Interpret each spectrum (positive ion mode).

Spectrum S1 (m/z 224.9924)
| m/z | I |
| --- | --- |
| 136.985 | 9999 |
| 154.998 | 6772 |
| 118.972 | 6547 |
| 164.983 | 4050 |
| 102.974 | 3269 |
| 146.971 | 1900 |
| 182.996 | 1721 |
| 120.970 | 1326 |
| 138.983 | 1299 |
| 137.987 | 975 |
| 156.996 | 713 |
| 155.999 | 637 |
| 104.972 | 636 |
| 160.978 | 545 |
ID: Reads as inorganic or metal-containing ion. Confidence 0.80. RT = 0.2 min

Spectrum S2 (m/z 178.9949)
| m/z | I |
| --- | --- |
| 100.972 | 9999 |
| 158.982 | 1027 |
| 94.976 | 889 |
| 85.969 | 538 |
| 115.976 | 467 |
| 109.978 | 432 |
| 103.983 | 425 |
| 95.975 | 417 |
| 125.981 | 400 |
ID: Reads as inorganic or metal-containing ion. Confidence 0.80. RT = 0.3 min

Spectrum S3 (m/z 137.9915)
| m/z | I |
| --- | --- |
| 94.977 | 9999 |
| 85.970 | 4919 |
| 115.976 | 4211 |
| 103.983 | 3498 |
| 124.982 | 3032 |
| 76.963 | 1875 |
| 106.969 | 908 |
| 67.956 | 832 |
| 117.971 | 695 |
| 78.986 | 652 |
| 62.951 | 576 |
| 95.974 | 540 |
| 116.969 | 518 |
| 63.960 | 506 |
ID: Reads as inorganic or metal-containing ion. Confidence 0.80. RT = 0.3 min

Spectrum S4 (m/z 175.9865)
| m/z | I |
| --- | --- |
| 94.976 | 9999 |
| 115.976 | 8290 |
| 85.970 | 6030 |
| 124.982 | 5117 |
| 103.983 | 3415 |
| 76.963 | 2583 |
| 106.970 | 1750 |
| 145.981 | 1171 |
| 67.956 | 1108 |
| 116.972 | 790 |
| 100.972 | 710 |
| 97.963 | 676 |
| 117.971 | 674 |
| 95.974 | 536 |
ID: Reads as inorganic or metal-containing ion. Confidence 0.80. RT = 0.9 min

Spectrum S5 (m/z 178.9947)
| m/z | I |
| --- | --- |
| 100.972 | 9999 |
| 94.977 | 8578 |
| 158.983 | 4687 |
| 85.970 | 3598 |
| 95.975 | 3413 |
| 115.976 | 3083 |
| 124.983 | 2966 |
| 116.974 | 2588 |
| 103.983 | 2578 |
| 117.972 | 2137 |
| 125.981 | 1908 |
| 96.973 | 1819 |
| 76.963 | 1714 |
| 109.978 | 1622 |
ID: Reads as inorganic or metal-containing ion. Confidence 0.80. RT = 2.0 min

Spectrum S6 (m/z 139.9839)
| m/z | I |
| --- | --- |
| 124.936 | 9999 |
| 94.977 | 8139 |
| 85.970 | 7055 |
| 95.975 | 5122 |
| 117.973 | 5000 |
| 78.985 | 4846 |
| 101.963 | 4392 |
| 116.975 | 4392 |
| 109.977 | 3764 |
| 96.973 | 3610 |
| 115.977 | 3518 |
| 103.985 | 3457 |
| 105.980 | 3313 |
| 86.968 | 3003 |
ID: Reads as inorganic or metal-containing ion. Confidence 0.80. RT = 3.3 min

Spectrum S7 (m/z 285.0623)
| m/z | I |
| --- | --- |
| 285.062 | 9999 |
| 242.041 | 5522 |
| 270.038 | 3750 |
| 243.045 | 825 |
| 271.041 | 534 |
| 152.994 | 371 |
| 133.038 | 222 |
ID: Formula candidates: C13H9N4O4+ 0.18. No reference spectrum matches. RT = 3.5 min

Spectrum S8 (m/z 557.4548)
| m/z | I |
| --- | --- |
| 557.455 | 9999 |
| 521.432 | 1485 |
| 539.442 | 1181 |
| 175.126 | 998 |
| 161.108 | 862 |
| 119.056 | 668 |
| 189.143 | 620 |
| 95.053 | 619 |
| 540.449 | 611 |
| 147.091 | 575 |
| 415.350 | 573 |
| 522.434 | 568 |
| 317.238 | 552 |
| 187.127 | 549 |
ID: Mass differences fit H2O to 539.442, 2 H2O to 521.432. Formula: undetermined. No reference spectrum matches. RT = 5.1 min

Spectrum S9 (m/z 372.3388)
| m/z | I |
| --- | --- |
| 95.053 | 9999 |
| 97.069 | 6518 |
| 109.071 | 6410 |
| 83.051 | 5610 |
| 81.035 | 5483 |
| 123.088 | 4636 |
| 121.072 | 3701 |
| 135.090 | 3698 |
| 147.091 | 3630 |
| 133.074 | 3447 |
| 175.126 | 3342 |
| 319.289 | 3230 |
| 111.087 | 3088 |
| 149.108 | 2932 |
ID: Formula: undetermined. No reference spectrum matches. RT = 5.4 min

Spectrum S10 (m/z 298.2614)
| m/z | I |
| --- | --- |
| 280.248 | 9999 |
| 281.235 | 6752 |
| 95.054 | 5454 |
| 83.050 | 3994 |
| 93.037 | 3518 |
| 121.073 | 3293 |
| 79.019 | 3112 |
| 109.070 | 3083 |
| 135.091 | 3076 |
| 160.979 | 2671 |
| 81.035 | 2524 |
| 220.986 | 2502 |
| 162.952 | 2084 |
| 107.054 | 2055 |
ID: Mass differences fit NH3 to 281.235, H2O to 280.248. Formula: undetermined. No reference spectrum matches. RT = 5.5 min

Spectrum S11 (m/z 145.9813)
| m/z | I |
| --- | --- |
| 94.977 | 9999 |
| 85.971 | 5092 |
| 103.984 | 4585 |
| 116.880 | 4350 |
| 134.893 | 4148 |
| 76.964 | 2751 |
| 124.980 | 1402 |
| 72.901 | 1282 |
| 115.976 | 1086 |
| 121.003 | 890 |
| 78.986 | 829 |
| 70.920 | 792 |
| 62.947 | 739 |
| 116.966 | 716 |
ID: Reads as inorganic or metal-containing ion. Confidence 0.80. RT = 5.5 min

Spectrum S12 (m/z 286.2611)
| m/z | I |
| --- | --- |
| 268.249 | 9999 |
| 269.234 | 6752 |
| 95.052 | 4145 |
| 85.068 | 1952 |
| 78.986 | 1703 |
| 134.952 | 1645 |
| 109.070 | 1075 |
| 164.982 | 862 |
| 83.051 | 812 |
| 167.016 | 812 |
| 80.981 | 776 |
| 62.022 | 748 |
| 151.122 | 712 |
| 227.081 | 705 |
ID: Mass differences fit NH3 to 269.234, H2O to 268.249. Formula: undetermined. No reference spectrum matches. RT = 5.6 min

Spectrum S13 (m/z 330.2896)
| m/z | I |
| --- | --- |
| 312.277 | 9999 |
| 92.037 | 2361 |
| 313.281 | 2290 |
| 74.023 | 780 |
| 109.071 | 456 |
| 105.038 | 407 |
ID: Mass differences fit H2O to 312.277. Formula: undetermined. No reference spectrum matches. RT = 5.7 min

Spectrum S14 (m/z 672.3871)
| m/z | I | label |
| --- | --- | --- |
| 228.084 | 9999 |  |
| 345.160 | 3359 |  |
| 197.097 | 2854 | C14H13O+ |
| 573.316 | 2136 | C31H45N2O8+ |
| 555.306 | 1617 | C31H43N2O7+ |
| 445.285 | 1611 |  |
| 229.088 | 1400 |  |
| 363.171 | 1291 |  |
| 223.151 | 1199 |  |
| 97.069 | 1012 |  |
| 460.230 | 891 |  |
| 574.318 | 846 |  |
| 207.079 | 796 | C15H11O+ |
| 442.218 | 744 |  |
ID: [M+H]+ of C36H53N3O9, probably palmyramide A, CCCC1OC(=O)C(C(C)C)N=C(O)C(C(C)C)N(C)C(=O)C2CCCN2C(=O)C(Cc2ccccc2)OC(=O)C(C)OC(=O)C1(C)C. Another ion of the same compound would help confirm this. Confidence 0.71. RT = 5.7 min

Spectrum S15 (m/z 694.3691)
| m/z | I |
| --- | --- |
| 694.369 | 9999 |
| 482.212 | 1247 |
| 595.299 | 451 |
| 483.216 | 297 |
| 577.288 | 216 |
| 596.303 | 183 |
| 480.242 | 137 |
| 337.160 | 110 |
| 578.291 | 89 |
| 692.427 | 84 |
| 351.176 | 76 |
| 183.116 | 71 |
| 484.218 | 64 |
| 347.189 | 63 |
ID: [M+Na]+ of C36H53N3O9, probably palmyramide A, CCCC1OC(=O)C(C(C)C)N=C(O)C(C(C)C)N(C)C(=O)C2CCCN2C(=O)C(Cc2ccccc2)OC(=O)C(C)OC(=O)C1(C)C. Confidence 0.75. RT = 5.7 min.
Structure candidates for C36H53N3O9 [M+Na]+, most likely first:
  75% palmyramide A, CCCC1OC(=O)C(C(C)C)N=C(O)C(C(C)C)N(C)C(=O)C2CCCN2C(=O)C(Cc2ccccc2)OC(=O)C(C)OC(=O)C1(C)C
  25% other

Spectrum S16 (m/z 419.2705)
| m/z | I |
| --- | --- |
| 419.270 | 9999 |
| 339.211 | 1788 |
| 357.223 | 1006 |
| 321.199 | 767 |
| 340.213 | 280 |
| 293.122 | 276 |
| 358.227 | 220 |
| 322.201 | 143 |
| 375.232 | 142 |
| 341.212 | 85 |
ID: Formula candidates: C27H35N2O2+ 0.57. The first would be C27H34N2O2 as [M+H]+. Assuming C27H35N2O2+: main product ions: 375.232 C26H31O2+, 357.223 C26H29O+, 339.211 C26H27+, 321.199 C21H25N2O+. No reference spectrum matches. RT = 5.8 min

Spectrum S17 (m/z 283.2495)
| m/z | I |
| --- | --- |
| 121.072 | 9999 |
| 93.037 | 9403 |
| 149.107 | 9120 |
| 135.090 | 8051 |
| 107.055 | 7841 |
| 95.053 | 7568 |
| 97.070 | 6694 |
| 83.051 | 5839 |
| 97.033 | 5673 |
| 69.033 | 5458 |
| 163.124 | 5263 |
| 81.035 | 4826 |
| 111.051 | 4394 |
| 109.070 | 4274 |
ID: Formula: undetermined. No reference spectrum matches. RT = 5.8 min

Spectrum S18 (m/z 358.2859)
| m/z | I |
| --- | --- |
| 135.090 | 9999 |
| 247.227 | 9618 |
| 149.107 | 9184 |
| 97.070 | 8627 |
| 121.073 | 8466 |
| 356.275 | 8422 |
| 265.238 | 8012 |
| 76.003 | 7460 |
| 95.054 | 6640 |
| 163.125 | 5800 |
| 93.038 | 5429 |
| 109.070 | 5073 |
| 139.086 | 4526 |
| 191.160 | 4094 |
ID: Formula: undetermined. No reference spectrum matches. RT = 6.1 min

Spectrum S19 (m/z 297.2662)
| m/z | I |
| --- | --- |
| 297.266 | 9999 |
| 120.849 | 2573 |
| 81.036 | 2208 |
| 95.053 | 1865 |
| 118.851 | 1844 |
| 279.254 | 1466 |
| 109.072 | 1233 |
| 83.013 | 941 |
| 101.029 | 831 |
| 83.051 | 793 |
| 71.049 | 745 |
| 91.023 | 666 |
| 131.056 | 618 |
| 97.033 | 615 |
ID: Mass differences fit H2O to 279.254. Formula: undetermined. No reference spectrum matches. RT = 6.1 min

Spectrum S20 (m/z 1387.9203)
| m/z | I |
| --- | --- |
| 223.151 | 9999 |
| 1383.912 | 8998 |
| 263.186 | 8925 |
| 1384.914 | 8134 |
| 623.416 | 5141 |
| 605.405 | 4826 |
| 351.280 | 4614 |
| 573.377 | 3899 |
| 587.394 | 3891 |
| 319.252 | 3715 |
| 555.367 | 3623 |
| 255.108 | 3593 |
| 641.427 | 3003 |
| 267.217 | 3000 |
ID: Ion formula probably C78H131O20+. Another ion of the same compound would help confirm this. Some main peaks are unassigned, so the spectrum may be mixed. RT = 6.2 min

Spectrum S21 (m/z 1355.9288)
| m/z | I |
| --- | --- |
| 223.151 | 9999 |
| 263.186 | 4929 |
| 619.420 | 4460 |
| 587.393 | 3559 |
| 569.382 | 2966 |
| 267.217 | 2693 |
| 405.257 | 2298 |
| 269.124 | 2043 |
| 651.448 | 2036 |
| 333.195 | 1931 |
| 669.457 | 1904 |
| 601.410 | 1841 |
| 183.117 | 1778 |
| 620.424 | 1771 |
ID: Likely Symplocolide A, COC1CC(O)CC(=O)OC(C(C)C(O)C(C)CCC2CC(OC)CC(C)O2)C(C)C(O)CC(O)C(C)C(OC)CC2CC=CC(CC(OC)CC(O)CC(=O)OC(C(C)C(O)C(C)CCC3CC(OC)CC(C)O3)C(C)C(O)CC(O)C(C)C(OC)CC3CC=CC(C1)O3)O2 or a close isomer (C74H132O22, [M+H-H2O]+). Some main peaks are unassigned, so the spectrum may be mixed. RT = 6.3 min

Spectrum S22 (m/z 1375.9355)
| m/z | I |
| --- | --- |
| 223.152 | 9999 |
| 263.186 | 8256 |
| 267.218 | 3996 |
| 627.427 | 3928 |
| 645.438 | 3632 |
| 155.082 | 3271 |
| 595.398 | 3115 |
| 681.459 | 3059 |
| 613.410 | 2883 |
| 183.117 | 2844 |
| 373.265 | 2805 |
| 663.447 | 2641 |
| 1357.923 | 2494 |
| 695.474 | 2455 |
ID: [M+H]+ of C77H130O20; a weak lead is swinholide B, COC1CC(C)OC(CCC(C)C(O)C(C)C2OC(=O)C=CC(C)=CCC(O)CC3C=CCC(CC(OC)C(C)C(O)CC(O)C(C)C(C(C)C(O)C(C)CCC4CC(OC)CC(C)O4)OC(=O)C=CC(C)=CCC(O)CC4C=CCC(CC(OC)CC(O)CC(O)C2C)O4)O3)C1 or something close to it. Some main peaks are unassigned, so the spectrum may be mixed. RT = 6.6 min

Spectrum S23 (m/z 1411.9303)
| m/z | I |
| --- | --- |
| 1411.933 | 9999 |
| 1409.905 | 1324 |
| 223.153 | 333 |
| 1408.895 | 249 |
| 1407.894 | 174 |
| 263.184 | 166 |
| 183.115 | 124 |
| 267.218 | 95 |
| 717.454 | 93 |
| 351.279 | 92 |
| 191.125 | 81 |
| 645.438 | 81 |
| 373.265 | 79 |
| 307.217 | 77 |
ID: Ion formula probably C78H132NaO20+. A better scan would help confirm this. RT = 6.9 min

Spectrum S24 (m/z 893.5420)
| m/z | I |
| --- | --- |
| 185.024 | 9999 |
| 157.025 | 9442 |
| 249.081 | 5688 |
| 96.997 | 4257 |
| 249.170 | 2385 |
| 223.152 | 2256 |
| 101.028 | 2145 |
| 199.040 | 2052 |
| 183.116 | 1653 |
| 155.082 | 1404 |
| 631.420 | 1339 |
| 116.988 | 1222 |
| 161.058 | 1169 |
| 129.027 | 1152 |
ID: Formula: undetermined. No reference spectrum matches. RT = 7.0 min

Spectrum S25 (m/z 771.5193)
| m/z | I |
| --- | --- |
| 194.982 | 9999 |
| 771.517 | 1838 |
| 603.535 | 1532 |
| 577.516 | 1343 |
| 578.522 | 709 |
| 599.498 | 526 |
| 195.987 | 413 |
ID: Ion formula probably C40H77NaO10P+. RT = 7.5 min

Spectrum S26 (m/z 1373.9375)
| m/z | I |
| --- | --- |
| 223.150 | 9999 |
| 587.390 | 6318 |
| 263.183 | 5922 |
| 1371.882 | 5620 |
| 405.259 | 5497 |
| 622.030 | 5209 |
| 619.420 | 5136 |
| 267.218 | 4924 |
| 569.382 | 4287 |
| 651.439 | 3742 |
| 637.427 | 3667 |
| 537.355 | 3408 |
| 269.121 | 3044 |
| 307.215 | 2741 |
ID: [M+H]+ of C74H132O22; a weak lead is Symplocolide A, COC1CC(O)CC(=O)OC(C(C)C(O)C(C)CCC2CC(OC)CC(C)O2)C(C)C(O)CC(O)C(C)C(OC)CC2CC=CC(CC(OC)CC(O)CC(=O)OC(C(C)C(O)C(C)CCC3CC(OC)CC(C)O3)C(C)C(O)CC(O)C(C)C(OC)CC3CC=CC(C1)O3)O2 or something close to it. Some main peaks are unassigned, so the spectrum may be mixed. RT = 7.6 min

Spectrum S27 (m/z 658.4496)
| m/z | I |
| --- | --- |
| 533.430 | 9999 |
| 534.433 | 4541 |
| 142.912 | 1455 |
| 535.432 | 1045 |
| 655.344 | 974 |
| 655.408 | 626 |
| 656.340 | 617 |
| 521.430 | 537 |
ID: Formula candidates: C35H65NO8P+ 0.10; C42H60NO5+ 0.09. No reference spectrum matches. RT = 9.5 min

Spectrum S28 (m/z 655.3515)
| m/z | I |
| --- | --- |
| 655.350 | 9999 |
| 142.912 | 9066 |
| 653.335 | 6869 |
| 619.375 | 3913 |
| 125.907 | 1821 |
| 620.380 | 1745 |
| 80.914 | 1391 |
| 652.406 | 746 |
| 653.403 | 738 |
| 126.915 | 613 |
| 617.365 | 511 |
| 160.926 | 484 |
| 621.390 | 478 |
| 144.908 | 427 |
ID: Ion formula probably C34H58Cl2NaO6+. RT = 9.9 min

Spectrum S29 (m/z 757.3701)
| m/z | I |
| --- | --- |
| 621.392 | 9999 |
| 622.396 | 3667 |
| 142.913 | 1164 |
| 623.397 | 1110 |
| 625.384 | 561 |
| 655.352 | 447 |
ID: Formula: undetermined. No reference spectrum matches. RT = 9.9 min

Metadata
Organism: Cyanobacteria
Mass spectrometer: maXis
Method: C18 reversed phase, ESI, maXis Q-TOF
Data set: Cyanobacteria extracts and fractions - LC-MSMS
Keywords: Cyanobacteria
Accession: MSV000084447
